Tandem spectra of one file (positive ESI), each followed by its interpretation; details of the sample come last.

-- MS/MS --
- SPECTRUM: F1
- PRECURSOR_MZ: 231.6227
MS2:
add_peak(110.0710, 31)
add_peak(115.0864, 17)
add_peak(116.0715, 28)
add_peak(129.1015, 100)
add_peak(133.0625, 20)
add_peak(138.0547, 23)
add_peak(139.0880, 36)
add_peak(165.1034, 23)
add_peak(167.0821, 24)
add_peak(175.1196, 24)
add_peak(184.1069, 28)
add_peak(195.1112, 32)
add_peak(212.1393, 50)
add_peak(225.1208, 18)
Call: No formula scored well. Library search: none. Retention time: 1.0 min.

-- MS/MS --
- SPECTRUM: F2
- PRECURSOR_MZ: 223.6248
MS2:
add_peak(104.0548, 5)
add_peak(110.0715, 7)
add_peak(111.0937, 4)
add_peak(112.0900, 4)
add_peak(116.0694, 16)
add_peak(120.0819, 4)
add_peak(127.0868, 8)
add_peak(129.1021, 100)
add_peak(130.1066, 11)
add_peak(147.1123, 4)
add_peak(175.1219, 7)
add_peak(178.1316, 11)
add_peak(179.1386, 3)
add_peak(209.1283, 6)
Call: No formula scored well. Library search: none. Retention time: 1.6 min.

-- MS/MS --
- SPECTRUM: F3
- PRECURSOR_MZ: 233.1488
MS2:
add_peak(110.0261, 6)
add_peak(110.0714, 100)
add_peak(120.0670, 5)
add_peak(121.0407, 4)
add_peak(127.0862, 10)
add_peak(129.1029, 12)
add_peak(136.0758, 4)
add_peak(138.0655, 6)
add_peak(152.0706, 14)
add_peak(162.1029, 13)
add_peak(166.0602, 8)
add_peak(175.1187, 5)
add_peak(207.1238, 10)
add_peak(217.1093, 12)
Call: Ranked ion formulas (unconfirmed): C10H21N2O4+ (47% of fragment height). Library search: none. Retention time: 1.3 min.

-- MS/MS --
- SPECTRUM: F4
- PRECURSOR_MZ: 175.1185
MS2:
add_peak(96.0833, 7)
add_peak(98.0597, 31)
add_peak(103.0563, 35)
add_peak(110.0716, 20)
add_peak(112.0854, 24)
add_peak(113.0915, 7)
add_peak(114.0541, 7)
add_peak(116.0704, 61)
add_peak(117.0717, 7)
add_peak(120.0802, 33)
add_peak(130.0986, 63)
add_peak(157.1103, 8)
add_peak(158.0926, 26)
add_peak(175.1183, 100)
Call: The ion is C6H15N4O2+. Retention time: 1.2 min.

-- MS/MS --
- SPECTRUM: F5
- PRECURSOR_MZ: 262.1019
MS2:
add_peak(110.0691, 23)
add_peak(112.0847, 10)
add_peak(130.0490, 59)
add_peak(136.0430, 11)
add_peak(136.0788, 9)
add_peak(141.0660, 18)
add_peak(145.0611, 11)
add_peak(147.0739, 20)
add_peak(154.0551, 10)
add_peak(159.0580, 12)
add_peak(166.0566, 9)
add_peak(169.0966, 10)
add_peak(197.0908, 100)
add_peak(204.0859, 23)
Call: Tentative composition C9H16N3O6+. This scan alone may not settle the call. Retention time: 1.5 min.

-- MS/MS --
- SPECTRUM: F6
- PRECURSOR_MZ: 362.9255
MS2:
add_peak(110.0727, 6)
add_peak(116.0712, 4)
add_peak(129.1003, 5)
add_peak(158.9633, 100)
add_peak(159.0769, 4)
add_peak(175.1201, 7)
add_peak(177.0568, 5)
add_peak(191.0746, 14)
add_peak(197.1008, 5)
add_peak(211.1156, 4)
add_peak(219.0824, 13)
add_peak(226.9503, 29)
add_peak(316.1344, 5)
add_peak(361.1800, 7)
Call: Reads as salt cluster ion (C5HO6F6Na4+). Confidence 0.96. Retention time: 0.9 min.

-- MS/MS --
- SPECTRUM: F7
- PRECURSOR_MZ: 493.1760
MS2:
add_peak(140.0695, 24) C7H10NO2+
add_peak(148.0591, 26) C5H10NO4+
add_peak(185.0551, 17) C7H9N2O4+
add_peak(185.0910, 14) C8H13N2O3+
add_peak(189.0875, 14) C7H13N2O4+
add_peak(199.0725, 12) C11H9N3O+•
add_peak(203.0684, 13)
add_peak(203.1017, 100) C8H15N2O4+
add_peak(217.0817, 24) C8H13N2O5+
add_peak(227.0655, 18) C9H11N2O5+
add_peak(228.0501, 11) C9H10NO6+
add_peak(231.1005, 29) C14H15O3+
add_peak(235.1171, 13)
add_peak(263.0879, 22) C9H15N2O7+
Call: Likely formula C18H28N4O12 ([M+H]+, ion C18H29N4O12+). Class: Polypeptides. Confidence 0.88. Retention time: 1.4 min.
Structure candidates for C18H28N4O12 [M+H]+, most likely first: CC(O)C(N)C(=O)NC(CCC(=O)O)C(=O)NC(CC(=O)O)C(=O)NC(CCC(=O)O)C(=O)O (in silico): 12%; none of these: 88%

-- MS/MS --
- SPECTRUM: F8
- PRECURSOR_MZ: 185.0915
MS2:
add_peak(95.0612, 4)
add_peak(103.0547, 6)
add_peak(110.0714, 100)
add_peak(111.0739, 8)
add_peak(112.0779, 4)
add_peak(114.0543, 20) C5H8NO2+ loss of C3H5NO
add_peak(116.0710, 5) C5H10NO2+ loss of C3H3NO
add_peak(120.0802, 5)
add_peak(139.0849, 4)
add_peak(157.0953, 5)
add_peak(168.0676, 4)
add_peak(170.0618, 3)
add_peak(183.0774, 3)
add_peak(185.0906, 50) C8H13N2O3+ (precursor)
Call: Tentative composition C8H13N2O3+. This scan alone may not settle the call. Confidence 0.89. Retention time: 1.8 min.
Structure candidates for C8H12N2O3 [M+H]+, most likely first: S,R,R-cyclo(Ala, OHPro), CC1N=C(O)C2CC(O)CN2C1=O: 12%; O=C1NC(CO)C(=O)N2CCCC12: 3%; none of these: 85%

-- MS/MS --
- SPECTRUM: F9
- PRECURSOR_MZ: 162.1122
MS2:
add_peak(100.0763, 12) C5H10NO+ loss of C2H6O2
add_peak(102.0920, 74) C5H12NO+ loss of C2H4O2
add_peak(103.0396, 100) C4H7O3+ loss of C3H9N
add_peak(103.0965, 6)
add_peak(104.0419, 9)
add_peak(110.0740, 15)
add_peak(111.0714, 6)
add_peak(116.9672, 9)
add_peak(128.0712, 8)
add_peak(130.0956, 12)
add_peak(135.0917, 6)
add_peak(140.0852, 6)
add_peak(155.0881, 7)
add_peak(162.1111, 97) C7H16NO3+ (precursor)
Call: The ion is C7H16NO3+. This scan alone may not settle the call. Confidence 0.98. Retention time: 1.0 min.

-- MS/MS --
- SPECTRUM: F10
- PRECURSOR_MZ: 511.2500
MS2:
add_peak(127.0863, 100) C6H11N2O+
add_peak(155.0810, 90) C7H11N2O2+
add_peak(156.0842, 8)
add_peak(171.0763, 12) C7H11N2O3+
add_peak(187.1071, 82) C8H15N2O3+
add_peak(228.0953, 10)
add_peak(244.1281, 22) C10H18N3O4+
add_peak(250.1173, 17) C12H16N3O3+
add_peak(268.1286, 25) C12H18N3O4+
add_peak(325.1495, 22) C14H21N4O5+ loss of C8H14N2O3
add_peak(357.1754, 48) C15H25N4O6+ loss of C7H10N2O2
add_peak(358.1779, 10)
add_peak(454.2273, 31) C20H32N5O7+ loss of C2H3NO
add_peak(511.2509, 36) C22H35N6O8+ (precursor)
Call: [M+H]+ of C22H34N6O8; a weak lead is CC(NC(=O)C1CCCN1C(=O)CNC(=O)C1CC(O)CN1C(=O)C1CCCN1C(=O)CN)C(=O)O or something close to it. Class: Polypeptides. Confidence 0.59. Retention time: 1.8 min.
Structure candidates for C22H34N6O8 [M+H]+, most likely first: CC(NC(=O)C1CCCN1C(=O)CNC(=O)C1CC(O)CN1C(=O)C1CCCN1C(=O)CN)C(=O)O: 59%; none of these: 41%

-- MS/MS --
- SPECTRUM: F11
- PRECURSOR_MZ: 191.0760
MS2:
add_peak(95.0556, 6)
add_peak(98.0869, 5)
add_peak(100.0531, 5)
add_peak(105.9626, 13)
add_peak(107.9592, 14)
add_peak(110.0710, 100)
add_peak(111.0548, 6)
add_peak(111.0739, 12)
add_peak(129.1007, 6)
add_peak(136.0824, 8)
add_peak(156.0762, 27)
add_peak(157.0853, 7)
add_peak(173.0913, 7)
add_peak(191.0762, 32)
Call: No formula scored well. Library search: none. Retention time: 0.9 min.

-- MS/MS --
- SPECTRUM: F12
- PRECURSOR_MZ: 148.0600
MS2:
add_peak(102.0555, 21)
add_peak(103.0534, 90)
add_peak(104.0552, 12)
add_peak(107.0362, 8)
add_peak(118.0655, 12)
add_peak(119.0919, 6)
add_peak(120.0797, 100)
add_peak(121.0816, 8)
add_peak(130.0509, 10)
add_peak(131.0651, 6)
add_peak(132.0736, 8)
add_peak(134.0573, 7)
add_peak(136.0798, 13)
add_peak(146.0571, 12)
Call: Likely formula C5H9NO4 ([M+H]+, ion C5H10NO4+). Some main peaks are unassigned, so the spectrum may be mixed. Retention time: 1.2 min.

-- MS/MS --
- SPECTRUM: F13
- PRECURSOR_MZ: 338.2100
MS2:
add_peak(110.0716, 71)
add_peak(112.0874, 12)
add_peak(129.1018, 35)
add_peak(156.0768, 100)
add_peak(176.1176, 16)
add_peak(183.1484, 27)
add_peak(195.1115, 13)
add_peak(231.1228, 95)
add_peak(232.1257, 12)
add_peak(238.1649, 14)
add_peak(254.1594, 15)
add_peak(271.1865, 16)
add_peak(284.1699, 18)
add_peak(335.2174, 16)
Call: No formula scored well. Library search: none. Retention time: 0.8 min.

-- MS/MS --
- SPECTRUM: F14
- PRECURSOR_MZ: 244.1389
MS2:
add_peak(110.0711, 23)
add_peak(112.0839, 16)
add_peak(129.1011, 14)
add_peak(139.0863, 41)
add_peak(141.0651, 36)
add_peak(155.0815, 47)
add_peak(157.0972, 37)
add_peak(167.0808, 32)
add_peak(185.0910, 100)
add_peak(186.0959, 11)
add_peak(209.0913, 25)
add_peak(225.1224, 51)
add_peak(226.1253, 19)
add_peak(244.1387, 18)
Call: Ranked ion formulas (unconfirmed): C9H18N5O3+ (72% of fragment height). The first would be C9H17N5O3 as [M+H]+. If C9H18N5O3+: fragment formulas: 185.0910 C8H13N2O3+, 167.0808 C8H11N2O2+, 157.0972 C7H13N2O2+, 155.0815 C7H11N2O2+, 141.0651 C6H9N2O2+, 139.0863 C7H11N2O+, 129.1011 C6H13N2O+, 110.0711 C5H8N3+. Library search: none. Retention time: 1.0 min.

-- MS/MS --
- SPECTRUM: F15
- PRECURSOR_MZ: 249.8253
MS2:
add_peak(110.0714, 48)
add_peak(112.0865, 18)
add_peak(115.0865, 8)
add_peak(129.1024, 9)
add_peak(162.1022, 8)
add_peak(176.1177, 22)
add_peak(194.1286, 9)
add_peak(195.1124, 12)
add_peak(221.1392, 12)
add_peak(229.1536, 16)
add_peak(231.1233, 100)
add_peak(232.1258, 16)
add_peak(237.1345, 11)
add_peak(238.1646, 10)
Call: No formula scored well. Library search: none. Retention time: 1.1 min.

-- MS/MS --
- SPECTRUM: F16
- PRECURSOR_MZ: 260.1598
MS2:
add_peak(102.0587, 9)
add_peak(110.0701, 24) C5H8N3+ loss of C6H14O4
add_peak(112.0841, 9)
add_peak(120.0778, 11)
add_peak(130.0495, 100) C5H8NO3+ loss of C6H14N2O
add_peak(136.0375, 20)
add_peak(141.0662, 32) C6H9N2O2+ loss of C5H13NO2
add_peak(147.0756, 21) C5H11N2O3+ loss of C6H11NO
add_peak(156.0792, 10)
add_peak(167.0863, 9)
add_peak(177.1006, 9) C10H13N2O+ loss of CH9NO3
add_peak(185.0560, 17)
add_peak(197.0913, 41) C9H13N2O3+ loss of C2H9NO
add_peak(235.1178, 9)
Call: Likely formula C11H21N3O4 ([M+H]+, ion C11H22N3O4+). Class: Carboxylic acids and derivatives. This scan alone may not settle the call. Confidence 0.83. Retention time: 1.4 min.

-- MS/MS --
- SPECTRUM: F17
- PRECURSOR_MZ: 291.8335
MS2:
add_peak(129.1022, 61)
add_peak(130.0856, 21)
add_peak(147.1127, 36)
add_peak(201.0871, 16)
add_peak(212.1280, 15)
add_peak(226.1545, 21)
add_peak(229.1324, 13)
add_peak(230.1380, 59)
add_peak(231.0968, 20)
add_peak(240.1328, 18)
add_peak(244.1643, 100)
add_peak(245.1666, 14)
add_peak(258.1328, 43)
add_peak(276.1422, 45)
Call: No formula scored well. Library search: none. Retention time: 1.8 min.

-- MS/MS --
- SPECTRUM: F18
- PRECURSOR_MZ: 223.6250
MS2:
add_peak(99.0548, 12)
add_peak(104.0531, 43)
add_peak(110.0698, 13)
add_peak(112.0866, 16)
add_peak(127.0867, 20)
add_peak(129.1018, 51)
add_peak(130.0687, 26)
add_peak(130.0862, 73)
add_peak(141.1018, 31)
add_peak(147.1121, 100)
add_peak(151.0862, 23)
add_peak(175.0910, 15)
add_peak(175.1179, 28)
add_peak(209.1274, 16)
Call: No formula scored well. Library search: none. Retention time: 1.1 min.

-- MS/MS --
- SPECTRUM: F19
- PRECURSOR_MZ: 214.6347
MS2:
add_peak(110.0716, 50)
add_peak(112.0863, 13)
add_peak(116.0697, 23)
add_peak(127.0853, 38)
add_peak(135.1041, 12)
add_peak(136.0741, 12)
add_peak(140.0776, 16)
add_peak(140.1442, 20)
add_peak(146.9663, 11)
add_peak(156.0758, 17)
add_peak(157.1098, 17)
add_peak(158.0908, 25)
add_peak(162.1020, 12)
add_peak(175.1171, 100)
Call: No formula scored well. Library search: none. Retention time: 1.5 min.

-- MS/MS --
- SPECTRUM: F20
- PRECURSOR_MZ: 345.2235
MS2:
add_peak(116.0691, 16)
add_peak(127.0863, 33) C6H11N2O+
add_peak(129.1015, 19) C6H13N2O+
add_peak(130.0496, 21) C5H8NO3+
add_peak(143.1180, 76) C7H15N2O+
add_peak(147.0754, 21) C5H11N2O3+ loss of C9H18N4O
add_peak(155.0806, 28) C7H11N2O2+ loss of C7H18N4O2
add_peak(158.0912, 29) C6H12N3O2+ loss of C8H17N3O2
add_peak(175.1190, 77) C6H15N4O2+ loss of C8H14N2O2
add_peak(187.1073, 100) C8H15N2O3+ loss of C6H14N4O
add_peak(217.0816, 16)
add_peak(217.1172, 45) C9H17N2O4+ loss of C5H12N4
add_peak(234.1078, 26)
add_peak(345.2233, 58) C14H29N6O4+ (precursor)
Call: [M+H]+ of C14H28N6O4; a weak lead is Gly-Ile-Arg, CCC(C)C(NC(=O)CN)C(=O)NC(CCCN=C(N)N)C(=O)O or something close to it. Class: Polypeptides. Confidence 0.50. Retention time: 1.2 min.

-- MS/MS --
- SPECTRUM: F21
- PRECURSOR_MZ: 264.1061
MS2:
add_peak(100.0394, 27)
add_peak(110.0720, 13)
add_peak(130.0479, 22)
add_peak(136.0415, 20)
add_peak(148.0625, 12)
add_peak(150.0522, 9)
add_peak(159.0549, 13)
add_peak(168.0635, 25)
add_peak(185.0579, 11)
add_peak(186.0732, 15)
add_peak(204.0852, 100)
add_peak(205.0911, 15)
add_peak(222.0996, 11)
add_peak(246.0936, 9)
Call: The ion is C10H18NO7+. This scan alone may not settle the call. Retention time: 1.4 min.

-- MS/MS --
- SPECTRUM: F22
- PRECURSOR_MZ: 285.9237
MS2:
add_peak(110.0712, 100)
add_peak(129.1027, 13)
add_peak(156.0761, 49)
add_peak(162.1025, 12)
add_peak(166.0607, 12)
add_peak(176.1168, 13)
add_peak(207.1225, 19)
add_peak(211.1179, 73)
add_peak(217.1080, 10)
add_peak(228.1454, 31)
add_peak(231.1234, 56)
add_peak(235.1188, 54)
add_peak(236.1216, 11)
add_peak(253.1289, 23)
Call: No formula scored well. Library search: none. Retention time: 0.8 min.

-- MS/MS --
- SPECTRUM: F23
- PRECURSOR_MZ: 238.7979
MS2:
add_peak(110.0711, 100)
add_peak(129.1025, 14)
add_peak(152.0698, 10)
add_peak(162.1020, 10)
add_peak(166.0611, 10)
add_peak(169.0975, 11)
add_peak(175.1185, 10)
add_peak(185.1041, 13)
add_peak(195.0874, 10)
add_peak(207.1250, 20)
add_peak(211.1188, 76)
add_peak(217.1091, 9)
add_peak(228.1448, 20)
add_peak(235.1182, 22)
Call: No formula scored well. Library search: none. Retention time: 1.0 min.

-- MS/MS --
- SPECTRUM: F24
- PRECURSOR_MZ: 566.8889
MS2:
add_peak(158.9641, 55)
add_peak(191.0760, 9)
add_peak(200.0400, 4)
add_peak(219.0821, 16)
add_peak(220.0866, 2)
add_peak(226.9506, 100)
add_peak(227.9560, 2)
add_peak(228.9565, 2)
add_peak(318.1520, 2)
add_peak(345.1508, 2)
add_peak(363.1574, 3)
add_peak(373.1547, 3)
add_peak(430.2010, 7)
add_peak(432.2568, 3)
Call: Reads as inorganic or metal-containing ion. This scan alone may not settle the call. Confidence 0.74. Retention time: 1.0 min.

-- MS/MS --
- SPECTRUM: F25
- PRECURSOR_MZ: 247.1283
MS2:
add_peak(110.0713, 85)
add_peak(112.0881, 20)
add_peak(118.0859, 38) C5H12NO2+ loss of C5H7NO3
add_peak(129.1008, 16) C6H13N2O+ loss of C4H6O4
add_peak(138.0897, 13)
add_peak(176.1169, 45)
add_peak(183.1124, 84) C9H15N2O2+ loss of CH2O2 + H2O
add_peak(184.1161, 11)
add_peak(194.1294, 10)
add_peak(195.1141, 13)
add_peak(229.1161, 10) C10H17N2O4+ loss of H2O
add_peak(229.1536, 9)
add_peak(231.1234, 100)
add_peak(235.1168, 9)
Call: Likely formula C10H18N2O5 ([M+H]+, ion C10H19N2O5+). Class: Carboxylic acids and derivatives. Confidence 0.74. Retention time: 1.4 min.
Structure candidates for C10H18N2O5 [M+H]+, most likely first: H-glu-val-oh, CC(C)C(NC(=O)C(N)CCC(=O)O)C(=O)O: 19%; none of these: 81%

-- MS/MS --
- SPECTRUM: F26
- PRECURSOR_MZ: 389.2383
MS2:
add_peak(127.0861, 6) C6H11N2O+
add_peak(129.1019, 100) C6H13N2O+
add_peak(130.1042, 6)
add_peak(148.0609, 7) C5H10NO4+
add_peak(152.1427, 10) C10H18N+
add_peak(197.1642, 52) C11H21N2O+ loss of C6H12N2O5
add_peak(198.1673, 7)
add_peak(214.1908, 16) C11H24N3O+ loss of C6H9NO5
add_peak(224.1732, 11)
add_peak(225.1649, 12)
add_peak(242.1859, 13) C12H24N3O2+ loss of C5H9NO4
add_peak(260.1226, 5) C10H18N3O5+ loss of C7H15NO
add_peak(261.1431, 11) C11H21N2O5+ loss of C6H12N2O
add_peak(389.2416, 20) C17H33N4O6+ (precursor)
Call: [M+H]+ of C17H32N4O6; a weak lead is Lys-Ile-Glu, CCC(C)C(NC(=O)C(N)CCCCN)C(=O)NC(CCC(=O)O)C(=O)O or something close to it. Class: Polypeptides. Confidence 0.50. Retention time: 1.2 min.
Structure candidates for C17H32N4O6 [M+H]+, most likely first: Lys-Leu-Glu, CC(C)CC(NC(=O)C(N)CCCCN)C(=O)NC(CCC(=O)O)C(=O)O: 8%; Lys-Ile-Glu, CCC(C)C(NC(=O)C(N)CCCCN)C(=O)NC(CCC(=O)O)C(=O)O: 6%; none of these: 86%

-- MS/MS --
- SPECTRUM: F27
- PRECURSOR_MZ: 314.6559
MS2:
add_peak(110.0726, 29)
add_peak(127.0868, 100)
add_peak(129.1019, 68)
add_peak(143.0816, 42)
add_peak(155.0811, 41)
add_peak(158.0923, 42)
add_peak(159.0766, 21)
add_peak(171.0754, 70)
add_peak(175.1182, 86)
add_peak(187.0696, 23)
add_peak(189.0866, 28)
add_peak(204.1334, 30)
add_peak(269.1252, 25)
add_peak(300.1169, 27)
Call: No formula scored well. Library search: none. Retention time: 1.0 min.

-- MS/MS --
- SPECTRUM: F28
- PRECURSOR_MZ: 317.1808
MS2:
add_peak(110.0713, 8) C5H8N3+
add_peak(112.0862, 8) C5H10N3+
add_peak(129.1008, 13) C6H13N2O+ loss of C7H12N2O4
add_peak(130.0498, 80) C5H8NO3+ loss of C8H17N3O2
add_peak(136.0758, 11) C8H10NO+ loss of C5H15N3O4
add_peak(143.1177, 72) C7H15N2O+ loss of C6H10N2O4
add_peak(147.0759, 35) C5H11N2O3+ loss of C8H14N2O2
add_peak(155.0826, 9)
add_peak(171.1494, 11) C9H19N2O+ loss of C4H6N2O4
add_peak(188.1066, 7) C12H14NO+ loss of CH11N3O4
add_peak(215.1140, 14) C8H15N4O3+ loss of C5H10O2
add_peak(216.1011, 13) C11H12N4O+•
add_peak(233.1278, 40)
add_peak(261.1228, 100)
Call: Likely formula C13H24N4O5 ([M+H]+, ion C13H25N4O5+). Confidence 0.77. Retention time: 1.8 min.

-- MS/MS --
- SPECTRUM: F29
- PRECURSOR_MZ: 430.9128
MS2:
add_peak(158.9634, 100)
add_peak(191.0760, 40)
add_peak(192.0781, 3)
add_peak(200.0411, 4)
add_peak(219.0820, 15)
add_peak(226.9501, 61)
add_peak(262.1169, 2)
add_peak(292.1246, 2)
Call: Reads as salt cluster ion (C6O6F9Na4+). Confidence 0.95. Retention time: 0.9 min.

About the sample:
MS platform: maXis
Preparation in this study: Supernatant adsorbed on XAD16 resin (4 h shaking), eluted with methanol, freeze-dried, resuspended; UPLC C18 (Kinetex 50x2.1 mm), maXis Q-TOF, ESI positive.
Medium: BHI liquid medium
Method: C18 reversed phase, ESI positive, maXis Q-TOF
Run type: medium control
Project: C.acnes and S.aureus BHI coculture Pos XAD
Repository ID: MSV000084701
